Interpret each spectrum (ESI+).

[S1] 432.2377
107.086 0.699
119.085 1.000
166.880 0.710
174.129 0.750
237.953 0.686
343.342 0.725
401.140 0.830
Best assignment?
Tentative composition C24H34NO6+. This scan alone may not settle the call. Much of the strong signal is not assigned to this ion. Retention 0.8 min. Energy setting: 50.

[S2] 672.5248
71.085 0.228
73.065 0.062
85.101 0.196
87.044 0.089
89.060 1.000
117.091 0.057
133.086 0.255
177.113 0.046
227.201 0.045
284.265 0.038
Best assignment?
Tentatively CCCCCCCCCCCCCCOCCOCCOCCOCCOCCOCCOCCOCCOCCOCCO or a related isomer (C34H70O11, [M+NH4]+). Likely class: Organooxygen compounds. Retention 0.7 min. Energy setting: 50.
Peak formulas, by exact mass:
m/z 71.085 C5H11+
m/z 73.065 C4H9O+
m/z 85.101 C6H13+
m/z 87.044 C4H7O2+
m/z 89.060 C4H9O2+
m/z 117.091 C6H13O2+
m/z 133.086 C6H13O3+
m/z 177.113 C8H17O4+
m/z 227.201 C14H27O2+
Chance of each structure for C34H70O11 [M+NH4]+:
CCCCCCCCCCCCCCOCCOCCOCCOCCOCCOCCOCCOCCOCCOCCO, p=0.59
none of these, p=0.41

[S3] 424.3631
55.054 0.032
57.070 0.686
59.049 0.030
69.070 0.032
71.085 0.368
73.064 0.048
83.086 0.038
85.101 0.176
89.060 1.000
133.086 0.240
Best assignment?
Tentatively Laureth-5, CCCCCCCCCCCCOCCOCCOCCOCCOCCO or a related isomer (C22H46O6, [M+NH4]+). Likely class: Organooxygen compounds. Retention 0.7 min. Energy setting: 50.
Peak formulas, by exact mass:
m/z 57.070 C4H9+
m/z 71.085 C5H11+
m/z 73.064 C4H9O+
m/z 85.101 C6H13+
Chance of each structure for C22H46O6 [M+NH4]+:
Laureth-5, CCCCCCCCCCCCOCCOCCOCCOCCOCCO, p=0.68
CCCCCC(C)CCCCCOCCOCCOCCOCCOCCO, p=0.07
CCCCCCCCC(C)CCOCCOCCOCCOCCOCCO, p=0.06
CCCCCCC(C)CCCCOCCOCCOCCOCCOCCO, p=0.03
none of these, p=0.16

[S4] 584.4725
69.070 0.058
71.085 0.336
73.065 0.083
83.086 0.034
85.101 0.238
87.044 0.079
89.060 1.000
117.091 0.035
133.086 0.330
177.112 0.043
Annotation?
Tentatively CCCCCCCCCCCCCCOCCOCCOCCOCCOCCOCCOCCOCCO or a related isomer (C30H62O9, [M+NH4]+). Likely class: Organooxygen compounds. Retention 0.7 min. Energy setting: 50.
Peak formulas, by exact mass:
m/z 69.070 C5H9+
m/z 71.085 C5H11+
m/z 73.065 C4H9O+
m/z 85.101 C6H13+
m/z 87.044 C4H7O2+
m/z 89.060 C4H9O2+
m/z 133.086 C6H13O3+
m/z 177.112 C8H17O4+
Chance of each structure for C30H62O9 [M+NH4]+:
CCCCCCCCCCCCCCOCCOCCOCCOCCOCCOCCOCCOCCO, p=0.60
none of these, p=0.40

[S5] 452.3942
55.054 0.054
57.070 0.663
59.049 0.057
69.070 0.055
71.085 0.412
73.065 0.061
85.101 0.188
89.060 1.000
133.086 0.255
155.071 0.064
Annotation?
Tentatively CCCCCCCCCCCCCCOCCOCCOCCOCCOCCO or a related isomer (C24H50O6, [M+NH4]+). Likely class: Organooxygen compounds. Retention 0.7 min. Energy setting: 50.
Peak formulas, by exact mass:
m/z 55.054 C4H7+
m/z 57.070 C4H9+
m/z 59.049 C3H7O+
m/z 69.070 C5H9+
m/z 71.085 C5H11+
m/z 73.065 C4H9O+
m/z 85.101 C6H13+
m/z 155.071 C8H11O3+
Chance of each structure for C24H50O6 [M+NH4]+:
CCCCCCCCCCCCCCOCCOCCOCCOCCOCCO, p=0.53
none of these, p=0.47

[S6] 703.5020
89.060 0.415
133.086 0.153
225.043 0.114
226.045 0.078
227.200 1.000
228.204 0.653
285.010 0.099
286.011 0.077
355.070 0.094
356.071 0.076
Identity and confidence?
Likely CCCCCCCCCCCC(=O)OCCOCCOCCOCCOCCOCCOCCOCCOCCOCCOCCO or a close isomer (C34H68O13, [M+NH4]+). Likely class: Fatty Acyls. The selected precursor is its M+1 isotope peak. Retention 0.7 min. Energy setting: 50.

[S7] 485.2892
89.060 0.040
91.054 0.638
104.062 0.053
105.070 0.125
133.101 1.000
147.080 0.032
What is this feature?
Likely CCCc1ccc(C2OC(C(O)CO)C3OC(c4ccc(CCC)cc4)OC(CCC)C3O2)cc1 (C29H40O6, [M+H]+). Likely class: Benzene and substituted derivatives. Retention 0.7 min. Energy setting: 50.
Peak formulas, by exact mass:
m/z 91.054 C7H7+ benzyl/tropylium
m/z 105.070 C8H9+
m/z 133.101 C10H13+
Chance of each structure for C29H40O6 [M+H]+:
CCCc1ccc(C2OC(C(O)CO)C3OC(c4ccc(CCC)cc4)OC(CCC)C3O2)cc1, p=0.87
none of these, p=0.13

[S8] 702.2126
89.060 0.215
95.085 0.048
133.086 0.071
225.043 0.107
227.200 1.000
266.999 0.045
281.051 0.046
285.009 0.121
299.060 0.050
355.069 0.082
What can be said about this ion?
Reads as siloxane background ion. This scan alone may not settle the call. The spectrum may be mixed. Retention 0.8 min. Energy setting: 50.

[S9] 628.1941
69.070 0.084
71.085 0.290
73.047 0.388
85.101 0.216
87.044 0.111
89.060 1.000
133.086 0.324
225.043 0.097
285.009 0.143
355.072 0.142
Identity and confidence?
Reads as siloxane background ion. This scan alone may not settle the call. The spectrum may be mixed. Retention 0.8 min. Energy setting: 50.

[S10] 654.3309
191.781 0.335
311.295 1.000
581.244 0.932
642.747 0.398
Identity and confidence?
Tentative composition C33H54NO8P2+. This scan alone may not settle the call. Retention 0.7 min. Energy setting: 50.

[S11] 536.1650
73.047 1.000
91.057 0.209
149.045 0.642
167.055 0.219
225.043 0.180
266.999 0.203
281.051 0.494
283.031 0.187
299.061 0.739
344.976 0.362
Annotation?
Low-mass fragments fit 149.045 C5H9O5+. Retention 0.8 min. Energy setting: 50.

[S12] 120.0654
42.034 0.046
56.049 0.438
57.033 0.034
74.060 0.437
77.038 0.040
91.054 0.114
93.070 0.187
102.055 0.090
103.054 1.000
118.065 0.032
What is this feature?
The ion is C4H10NO3+. Retention 0.7 min. Energy setting: 50.

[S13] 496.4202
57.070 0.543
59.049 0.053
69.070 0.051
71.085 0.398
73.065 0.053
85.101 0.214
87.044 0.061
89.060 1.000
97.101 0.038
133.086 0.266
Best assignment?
Tentatively 3,6,9,12,15,18-Hexaoxadotriacontan-1-ol, CCCCCCCCCCCCCCOCCOCCOCCOCCOCCOCCO or a related isomer (C26H54O7, [M+NH4]+). Likely class: Organooxygen compounds. Retention 0.7 min. Energy setting: 50.
Peak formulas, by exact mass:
m/z 57.070 C4H9+
m/z 59.049 C3H7O+
m/z 69.070 C5H9+
m/z 71.085 C5H11+
m/z 73.065 C4H9O+
m/z 85.101 C6H13+
m/z 87.044 C4H7O2+
Chance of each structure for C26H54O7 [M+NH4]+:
3,6,9,12,15,18-Hexaoxadotriacontan-1-ol, CCCCCCCCCCCCCCOCCOCCOCCOCCOCCOCCO, p=0.57
none of these, p=0.43

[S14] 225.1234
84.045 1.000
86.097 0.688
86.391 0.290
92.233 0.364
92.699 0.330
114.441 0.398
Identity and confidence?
The ion is C11H17N2O3+. Likely class: Carboxylic acids and derivatives. Retention 0.7 min. Energy setting: 50.
Peak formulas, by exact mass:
m/z 84.045 C4H6NO+
m/z 86.097 C5H12N+

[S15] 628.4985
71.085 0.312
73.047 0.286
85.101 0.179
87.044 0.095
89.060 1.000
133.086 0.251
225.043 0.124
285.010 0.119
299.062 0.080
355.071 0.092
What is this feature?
Likely formula C32H66O10 ([M+NH4]+, ion C32H70NO10+). Retention 0.7 min. Energy setting: 50.
Peak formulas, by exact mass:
m/z 71.085 C5H11+
m/z 85.101 C6H13+
m/z 87.044 C4H7O2+
m/z 89.060 C4H9O2+
m/z 133.086 C6H13O3+
Chance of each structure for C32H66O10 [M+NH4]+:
CCCCCCCCCCCCCCOCCOCCOCCOCCOCCOCCOCCOCCOCCO, p=0.35
none of these, p=0.65

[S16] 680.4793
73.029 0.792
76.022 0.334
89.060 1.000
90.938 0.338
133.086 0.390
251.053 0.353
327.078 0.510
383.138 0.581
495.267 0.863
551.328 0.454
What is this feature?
The ion is C42H67NO4P+. This ion alone may not settle the call. Retention 0.8 min. Energy setting: 50.

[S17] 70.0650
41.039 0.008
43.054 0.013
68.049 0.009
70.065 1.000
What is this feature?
The ion is C4H8N+. Retention 0.7 min. Energy setting: 50.
Peak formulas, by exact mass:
m/z 41.039 C3H5+ (CH3N lost)
m/z 43.054 C3H7+ (HCN lost)
m/z 70.065 precursor

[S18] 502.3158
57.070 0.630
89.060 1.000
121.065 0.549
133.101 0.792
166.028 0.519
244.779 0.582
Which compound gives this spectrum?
Tentative composition C29H44NO6+. This scan alone may not settle the call. Retention 0.7 min. Energy setting: 50.
Peak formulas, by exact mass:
m/z 57.070 C4H9+
m/z 121.065 C8H9O+
m/z 133.101 C10H13+

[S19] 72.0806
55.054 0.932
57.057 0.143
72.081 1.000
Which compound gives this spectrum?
The ion is C4H10N+. May be an in-source fragment. Retention 0.7 min. Energy setting: 50.
Peak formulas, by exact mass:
m/z 55.054 C4H7+ (NH3 lost)
m/z 72.081 precursor

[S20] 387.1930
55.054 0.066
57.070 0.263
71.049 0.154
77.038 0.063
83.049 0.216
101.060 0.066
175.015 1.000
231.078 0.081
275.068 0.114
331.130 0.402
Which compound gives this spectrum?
Tentative composition C21H27N2O5+. Retention 0.8 min. Energy setting: 50.

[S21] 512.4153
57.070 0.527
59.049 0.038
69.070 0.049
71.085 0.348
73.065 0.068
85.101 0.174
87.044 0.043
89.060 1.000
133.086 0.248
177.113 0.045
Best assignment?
Tentatively Dodecylheptaglycol, CCCCCCCCCCCCOCCOCCOCCOCCOCCOCCOCCO or a related isomer (C26H54O8, [M+NH4]+). Likely class: Organooxygen compounds. Retention 0.7 min. Energy setting: 50.
Peak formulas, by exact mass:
m/z 57.070 C4H9+
m/z 69.070 C5H9+
m/z 71.085 C5H11+
m/z 73.065 C4H9O+
m/z 85.101 C6H13+
m/z 87.044 C4H7O2+
m/z 89.060 C4H9O2+
m/z 133.086 C6H13O3+
Chance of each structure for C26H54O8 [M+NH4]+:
Dodecylheptaglycol, CCCCCCCCCCCCOCCOCCOCCOCCOCCOCCOCCO, p=0.53
none of these, p=0.47

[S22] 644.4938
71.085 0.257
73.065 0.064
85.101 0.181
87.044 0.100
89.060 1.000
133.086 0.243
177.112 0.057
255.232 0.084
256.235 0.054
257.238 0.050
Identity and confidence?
Tentatively CCCCCCCCCCCCOCCOCCOCCOCCOCCOCCOCCOCCOCCOCCO or a related isomer (C32H66O11, [M+NH4]+). Likely class: Organooxygen compounds. Retention 0.7 min. Energy setting: 50.
Peak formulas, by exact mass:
m/z 71.085 C5H11+
m/z 73.065 C4H9O+
m/z 85.101 C6H13+
m/z 87.044 C4H7O2+
m/z 89.060 C4H9O2+
m/z 133.086 C6H13O3+
m/z 177.112 C8H17O4+
m/z 255.232 C16H31O2+
Chance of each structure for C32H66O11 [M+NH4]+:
CCCCCCCCCCCCOCCOCCOCCOCCOCCOCCOCCOCCOCCOCCO, p=0.51
none of these, p=0.49

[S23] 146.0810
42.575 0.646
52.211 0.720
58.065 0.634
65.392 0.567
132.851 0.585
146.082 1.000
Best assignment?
The ion is C6H12NO3+. This scan alone may not settle the call. Much of the strong signal is not assigned to this ion. Retention 0.7 min. Energy setting: 50.

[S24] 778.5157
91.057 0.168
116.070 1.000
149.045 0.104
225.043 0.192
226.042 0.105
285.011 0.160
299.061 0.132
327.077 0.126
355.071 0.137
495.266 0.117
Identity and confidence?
Low-mass fragments fit 149.045 C6H5N4O+, 116.070 C5H10NO2+. The spectrum may be mixed. Retention 0.7 min. Energy setting: 50.

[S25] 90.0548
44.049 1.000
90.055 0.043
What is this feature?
The ion is C3H8NO2+. This scan alone may not settle the call. Retention 0.7 min. Energy setting: 50.
Peak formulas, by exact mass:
m/z 44.049 C2H6N+ (CH2O2 lost)
m/z 90.055 precursor
Chance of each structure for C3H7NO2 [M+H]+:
Alanine, CC(N)C(=O)O, p=0.10
Sarcosine, CNCC(=O)O, p=0.04
beta-Alanine, NCCC(=O)O, p=0.03
none of these, p=0.83

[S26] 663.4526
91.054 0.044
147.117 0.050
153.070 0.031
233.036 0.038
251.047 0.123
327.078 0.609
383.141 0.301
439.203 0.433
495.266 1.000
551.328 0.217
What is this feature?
Formula candidates: C42H64O4P+, score 0.83. Top candidate: [M+H]+ of C42H63O4P. If C42H64O4P+: assigned ions: 551.328 C34H48O4P+, 495.266 C30H40O4P+, 439.203 C26H32O4P+, 383.141 C22H24O4P+, 327.078 C18H16O4P+, 251.047 C12H12O4P+, 147.117 C11H15+, 91.054 C7H7+. Retention 0.7 min. Energy setting: 50.

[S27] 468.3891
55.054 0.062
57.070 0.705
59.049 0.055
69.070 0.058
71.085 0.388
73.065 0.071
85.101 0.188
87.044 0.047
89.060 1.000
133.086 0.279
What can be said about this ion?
Tentatively Hexaethylene glycol monododecyl ether, CCCCCCCCCCCCOCCOCCOCCOCCOCCOCCO or a related isomer (C24H50O7, [M+NH4]+). Likely class: Organooxygen compounds. Retention 0.7 min. Energy setting: 50.
Peak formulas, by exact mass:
m/z 55.054 C4H7+
m/z 57.070 C4H9+
m/z 59.049 C3H7O+
m/z 69.070 C5H9+
m/z 71.085 C5H11+
m/z 73.065 C4H9O+
m/z 85.101 C6H13+
m/z 87.044 C4H7O2+
Chance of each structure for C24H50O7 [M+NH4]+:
Hexaethylene glycol monododecyl ether, CCCCCCCCCCCCOCCOCCOCCOCCOCCOCCO, p=0.55
none of these, p=0.45

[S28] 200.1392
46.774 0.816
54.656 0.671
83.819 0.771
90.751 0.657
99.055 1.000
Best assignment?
The ion is C9H18N3O2+. This scan alone may not settle the call. Much of the strong signal is not assigned to this ion. Retention 0.7 min. Energy setting: 50.

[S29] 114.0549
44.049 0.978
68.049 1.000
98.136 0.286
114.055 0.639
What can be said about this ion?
Likely formula C5H7NO2 ([M+H]+, ion C5H8NO2+). Likely class: Carboxylic acids and derivatives. The spectrum may be mixed. Retention 0.7 min. Energy setting: 50.
Peak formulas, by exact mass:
m/z 44.049 C2H6N+ (C3H2O2 lost)
m/z 68.049 C4H6N+ (CH2O2 lost)
m/z 114.055 precursor
Chance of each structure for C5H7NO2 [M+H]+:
1-Pyrroline-5-carboxylic acid, O=C(O)C1CCC=N1, p=0.30
Acetic acid, 2-(prop-2-ynylamino)-, C#CCNCC(=O)O, p=0.04
2,5-Dihydro-1H-pyrrole-2-carboxylic acid, O=C(O)C1C=CCN1, p=0.03
none of these, p=0.63

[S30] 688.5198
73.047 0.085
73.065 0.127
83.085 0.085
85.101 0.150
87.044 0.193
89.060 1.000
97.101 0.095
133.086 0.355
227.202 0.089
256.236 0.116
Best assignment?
Tentatively CCCCCCCCCCCCOCCOCCOCCOCCOCCOCCOCCOCCOCCOCCOCCO or a related isomer (C34H70O12, [M+NH4]+). Likely class: Organooxygen compounds. Retention 0.7 min. Energy setting: 50.
Peak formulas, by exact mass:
m/z 73.065 C4H9O+
m/z 83.085 C6H11+
m/z 85.101 C6H13+
m/z 87.044 C4H7O2+
m/z 89.060 C4H9O2+
m/z 97.101 C7H13+
m/z 133.086 C6H13O3+
Chance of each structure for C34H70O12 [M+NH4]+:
CCCCCCCCCCCCOCCOCCOCCOCCOCCOCCOCCOCCOCCOCCOCCO, p=0.57
none of these, p=0.43

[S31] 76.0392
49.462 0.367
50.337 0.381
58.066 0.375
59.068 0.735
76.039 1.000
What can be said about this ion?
Tentative composition C2H6NO2+. Much of the strong signal is not assigned to this ion. Retention 0.7 min. Energy setting: 50.

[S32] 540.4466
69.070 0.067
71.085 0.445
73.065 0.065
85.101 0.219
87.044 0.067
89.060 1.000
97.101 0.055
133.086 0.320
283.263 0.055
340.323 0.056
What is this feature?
Tentatively CCCCCCCCCCCCCCOCCOCCOCCOCCOCCOCCOCCO or a related isomer (C28H58O8, [M+NH4]+). Likely class: Organooxygen compounds. Retention 0.8 min. Energy setting: 50.
Peak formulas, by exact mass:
m/z 69.070 C5H9+
m/z 71.085 C5H11+
m/z 73.065 C4H9O+
m/z 85.101 C6H13+
m/z 87.044 C4H7O2+
m/z 97.101 C7H13+
m/z 283.263 C18H35O2+
Chance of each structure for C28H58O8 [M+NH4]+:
CCCCCCCCCCCCCCOCCOCCOCCOCCOCCOCCOCCO, p=0.51
none of these, p=0.49

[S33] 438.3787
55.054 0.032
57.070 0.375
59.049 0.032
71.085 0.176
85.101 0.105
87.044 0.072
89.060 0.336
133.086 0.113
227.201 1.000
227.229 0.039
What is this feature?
Likely formula C23H48O6 ([M+NH4]+, ion C23H52NO6+). Likely class: Organooxygen compounds. Retention 0.7 min. Energy setting: 50.
Peak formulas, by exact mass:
m/z 57.070 C4H9+
m/z 71.085 C5H11+
m/z 85.101 C6H13+
m/z 87.044 C4H7O2+
m/z 227.201 C14H27O2+
Chance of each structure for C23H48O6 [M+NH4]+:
2-[2-[2-[2-(2-tridecoxyethoxy)ethoxy]ethoxy]ethoxy]ethanol, CCCCCCCCCCCCCOCCOCCOCCOCCOCCO, p=0.30
CC(C)CCCCCCCCCCOCCOCCOCCOCCOCCO, p=0.05
none of these, p=0.65

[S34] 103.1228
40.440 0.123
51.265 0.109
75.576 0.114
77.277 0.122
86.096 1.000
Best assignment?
Likely Cadaverine, NCCCCCN (C5H14N2, [M+H]+). Likely class: Organonitrogen compounds. This scan alone may not settle the call. Retention 0.7 min. Energy setting: 50.
Peak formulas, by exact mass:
m/z 86.096 C5H12N+ (NH3 lost)
Chance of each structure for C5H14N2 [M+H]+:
Cadaverine, NCCCCCN, p=0.80
none of these, p=0.20

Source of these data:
Source: Escherichia coli
Mass spectrometer: Thermo Orbitrap Exploris 240
Strain: clinical isolate
Dose: 4x MIC
Time: 2 h
Material: culture supernatant
Dataset: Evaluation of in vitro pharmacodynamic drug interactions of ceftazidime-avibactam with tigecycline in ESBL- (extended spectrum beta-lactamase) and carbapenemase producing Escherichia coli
